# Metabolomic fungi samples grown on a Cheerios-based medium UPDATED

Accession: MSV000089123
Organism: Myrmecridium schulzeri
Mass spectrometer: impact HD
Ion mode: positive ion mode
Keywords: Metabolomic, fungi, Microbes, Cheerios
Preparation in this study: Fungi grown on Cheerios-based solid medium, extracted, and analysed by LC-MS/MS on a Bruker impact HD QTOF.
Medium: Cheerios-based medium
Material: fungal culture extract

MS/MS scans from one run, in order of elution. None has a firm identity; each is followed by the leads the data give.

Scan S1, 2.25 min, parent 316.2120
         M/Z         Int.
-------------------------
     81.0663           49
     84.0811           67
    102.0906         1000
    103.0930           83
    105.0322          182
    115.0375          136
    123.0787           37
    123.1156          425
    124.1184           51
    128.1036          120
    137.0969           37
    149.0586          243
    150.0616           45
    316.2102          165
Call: Ion C16H30NO5+, likely [M+H]+ of C16H29NO5; structure open. Likely class: Fatty Acyls.
Ranked candidates for C16H29NO5 [M+H]+: COC(=O)CCC(=O)OCCN1C(C)(C)CC(O)CC1(C)C: 0.21; COC(=O)CCC(=O)OC1CC(C)(C)N(CCO)C(C)(C)C1 (in silico): 0.06; other: 0.73
Peak assignments: 316.2102 precursor; 149.0586 C9H9O2+; 123.1156 C9H15+; 115.0375 C5H7O3+; 105.0322 C7H5O+; 102.0906 C5H12NO+; 84.0811 C5H10N+

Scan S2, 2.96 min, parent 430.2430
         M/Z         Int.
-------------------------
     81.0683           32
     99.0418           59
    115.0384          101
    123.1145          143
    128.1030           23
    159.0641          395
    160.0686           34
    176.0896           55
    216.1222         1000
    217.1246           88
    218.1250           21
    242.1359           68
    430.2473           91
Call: Ion C21H36NO8+, likely [M+H]+ of C21H35NO8; structure open. This scan alone may not settle the call.
Ranked candidates for C21H35NO8 [M+H]+: COC(=O)CCC(=O)OCCN1C(C)(C)CC(OC(=O)CCC(=O)OC)CC1(C)C: 0.35; other: 0.65
Peak assignments: 430.2473 precursor; 216.1222 C10H18NO4+; 159.0641 C7H11O4+; 115.0384 C5H7O3+

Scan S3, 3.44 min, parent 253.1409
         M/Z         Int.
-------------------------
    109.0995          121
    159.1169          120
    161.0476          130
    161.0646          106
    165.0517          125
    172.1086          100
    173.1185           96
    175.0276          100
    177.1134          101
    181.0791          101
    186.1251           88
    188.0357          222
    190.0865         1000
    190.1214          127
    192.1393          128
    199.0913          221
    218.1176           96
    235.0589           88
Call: No formula scored well. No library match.

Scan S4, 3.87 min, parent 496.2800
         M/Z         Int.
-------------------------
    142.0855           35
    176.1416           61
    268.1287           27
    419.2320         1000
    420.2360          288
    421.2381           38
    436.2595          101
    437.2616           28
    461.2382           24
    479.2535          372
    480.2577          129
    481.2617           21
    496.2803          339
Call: Mass differences fit NH3 to 479.2535, C2H4O2 to 436.2595. Formula candidates: C26H39N3NaO5+ 0.09. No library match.

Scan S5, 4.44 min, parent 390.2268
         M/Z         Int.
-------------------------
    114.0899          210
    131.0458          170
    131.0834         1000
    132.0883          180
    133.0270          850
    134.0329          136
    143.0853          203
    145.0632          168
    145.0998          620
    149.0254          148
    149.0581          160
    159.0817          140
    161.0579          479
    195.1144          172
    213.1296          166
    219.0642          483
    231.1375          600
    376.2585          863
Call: Composition C22H32NO5+; not identified further.

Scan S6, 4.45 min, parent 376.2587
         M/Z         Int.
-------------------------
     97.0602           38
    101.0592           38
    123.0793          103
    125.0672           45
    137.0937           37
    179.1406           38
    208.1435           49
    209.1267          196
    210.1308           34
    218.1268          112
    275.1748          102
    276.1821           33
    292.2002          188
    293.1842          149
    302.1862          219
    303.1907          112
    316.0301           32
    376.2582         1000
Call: [M+H]+ of C21H33N3O3; best candidate, uncertain: CC(C)(C)C(=O)Nc1cc(NC(=O)C(C)(C)C)cc(NC(=O)C(C)(C)C)c1. Likely class: Benzene and substituted derivatives.
Ranked candidates for C21H33N3O3 [M+H]+: CC(C)(C)C(=O)Nc1cc(NC(=O)C(C)(C)C)cc(NC(=O)C(C)(C)C)c1: 0.68; other: 0.32
Peak assignments: 376.2582 precursor; 302.1862 C17H24N3O2+ (C4H10O lost); 293.1842 C16H25N2O3+ (C5H9N lost); 292.2002 C16H26N3O2+ (C5H8O lost); 276.1821 C16H24N2O2+•; 275.1748 C16H23N2O2+; 218.1268 C12H16N3O+; 209.1267 C11H17N2O2+; 208.1435 C11H18N3O+; 179.1406 C10H17N3+•; 137.0937 C7H11N3+•; 101.0592 C5H9O2+

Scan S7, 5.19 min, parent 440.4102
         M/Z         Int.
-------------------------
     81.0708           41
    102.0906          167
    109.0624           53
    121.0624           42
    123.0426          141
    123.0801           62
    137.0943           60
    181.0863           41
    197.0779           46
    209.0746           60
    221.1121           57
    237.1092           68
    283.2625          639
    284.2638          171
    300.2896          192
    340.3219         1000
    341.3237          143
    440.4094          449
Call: Ion C27H54NO3+, likely [M+H]+ of C27H53NO3; structure open.
Ranked candidates for C27H53NO3 [M+H]+: CCCCCCCCCCCCCCCC(=O)OCCN1C(C)(C)CC(O)CC1(C)C (in silico): 0.22; other: 0.78
Peak assignments: 440.4094 precursor; 340.3219 C21H42NO2+; 300.2896 C18H38NO2+; 283.2625 C18H35O2+; 102.0906 C5H12NO+; 81.0708 C6H9+

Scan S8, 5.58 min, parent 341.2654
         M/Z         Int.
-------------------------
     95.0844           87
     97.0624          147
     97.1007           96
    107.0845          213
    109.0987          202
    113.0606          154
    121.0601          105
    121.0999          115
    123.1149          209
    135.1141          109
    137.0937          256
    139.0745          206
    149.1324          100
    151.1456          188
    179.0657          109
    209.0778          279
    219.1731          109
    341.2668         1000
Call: Small ions: 113.0606 C6H9O2+, 97.1007 C7H13+. No formula scored well. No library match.

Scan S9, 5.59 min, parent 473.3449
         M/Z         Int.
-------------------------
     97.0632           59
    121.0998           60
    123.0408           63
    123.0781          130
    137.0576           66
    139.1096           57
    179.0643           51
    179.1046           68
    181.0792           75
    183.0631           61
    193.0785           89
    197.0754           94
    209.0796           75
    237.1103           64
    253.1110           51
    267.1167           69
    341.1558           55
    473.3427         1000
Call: Best ion formula, uncertain: C24H50NaO7+. Another ion of the same compound would help confirm this.

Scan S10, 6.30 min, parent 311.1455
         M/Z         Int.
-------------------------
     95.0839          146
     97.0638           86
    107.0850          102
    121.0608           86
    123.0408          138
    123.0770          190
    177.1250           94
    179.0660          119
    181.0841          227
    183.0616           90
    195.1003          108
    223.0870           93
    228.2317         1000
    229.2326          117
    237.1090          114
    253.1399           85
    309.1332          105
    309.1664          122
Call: Best ion formula, uncertain: C14H24NaO6+. This scan alone may not settle the call.

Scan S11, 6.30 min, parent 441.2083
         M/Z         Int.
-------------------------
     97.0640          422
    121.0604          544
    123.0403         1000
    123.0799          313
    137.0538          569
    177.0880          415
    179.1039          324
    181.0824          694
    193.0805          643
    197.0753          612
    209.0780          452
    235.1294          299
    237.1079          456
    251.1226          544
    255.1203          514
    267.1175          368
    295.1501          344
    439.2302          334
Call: Ion C20H34NaO9+, likely [M+Na]+ of C20H34O9; structure open. This scan alone may not settle the call.
Peak assignments: 295.1501 C14H24NaO5+; 235.1294 C12H20NaO3+; 179.1039 C9H16NaO2+; 177.0880 C9H14NaO2+; 97.0640 C6H9O+

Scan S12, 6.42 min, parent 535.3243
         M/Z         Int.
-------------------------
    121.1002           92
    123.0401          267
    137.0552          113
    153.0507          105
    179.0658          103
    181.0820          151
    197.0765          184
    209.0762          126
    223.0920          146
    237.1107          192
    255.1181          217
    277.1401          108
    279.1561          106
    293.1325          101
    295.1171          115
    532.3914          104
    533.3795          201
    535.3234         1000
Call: Best ion formula, uncertain: C28H48NaO8+. Another ion of the same compound would help confirm this.
Peak assignments: 535.3234 precursor; 295.1171 C15H19O6+; 279.1561 C14H24NaO4+; 277.1401 C14H22NaO4+; 223.0920 C10H16NaO4+; 153.0507 C6H10NaO3+; 121.1002 C9H13+

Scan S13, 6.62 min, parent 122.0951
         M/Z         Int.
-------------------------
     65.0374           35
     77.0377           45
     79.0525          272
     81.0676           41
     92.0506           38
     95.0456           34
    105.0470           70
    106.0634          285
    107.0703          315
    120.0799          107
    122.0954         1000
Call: Mass differences fit C2H7N to 77.0377. Small ions: 107.0703 C4H11O3+. No formula scored well. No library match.

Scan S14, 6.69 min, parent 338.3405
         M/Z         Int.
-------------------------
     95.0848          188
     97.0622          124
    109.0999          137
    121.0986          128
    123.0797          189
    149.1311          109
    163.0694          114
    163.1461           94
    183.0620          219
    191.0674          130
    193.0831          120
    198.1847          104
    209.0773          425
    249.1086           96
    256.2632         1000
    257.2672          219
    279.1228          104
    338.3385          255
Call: Ion C22H44NO+, likely [M+H]+ of C22H43NO; structure open. This scan alone may not settle the call.
Peak assignments: 338.3385 precursor; 256.2632 C16H34NO+ (C6H10 lost); 198.1847 C12H24NO+; 149.1311 C11H17+; 109.0999 C8H13+; 95.0848 C7H11+

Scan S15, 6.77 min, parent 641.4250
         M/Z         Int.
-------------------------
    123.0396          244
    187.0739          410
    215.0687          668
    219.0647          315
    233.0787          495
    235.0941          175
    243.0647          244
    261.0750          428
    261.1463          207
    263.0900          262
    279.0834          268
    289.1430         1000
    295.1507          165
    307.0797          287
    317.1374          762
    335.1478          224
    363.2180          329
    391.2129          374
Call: Best ion formula, uncertain: C35H61O10+. Another ion of the same compound would help confirm this.
Peak assignments: 363.2180 C21H31O5+; 335.1478 C18H23O6+; 317.1374 C18H21O5+; 307.0797 C15H15O7+; 289.1430 C17H21O4+; 263.0900 C14H15O5+; 261.1463 C16H21O3+; 261.0750 C14H13O5+; 243.0647 C14H11O4+; 233.0787 C13H13O4+; 219.0647 C12H11O4+; 215.0687 C13H11O3+; 187.0739 C12H11O2+
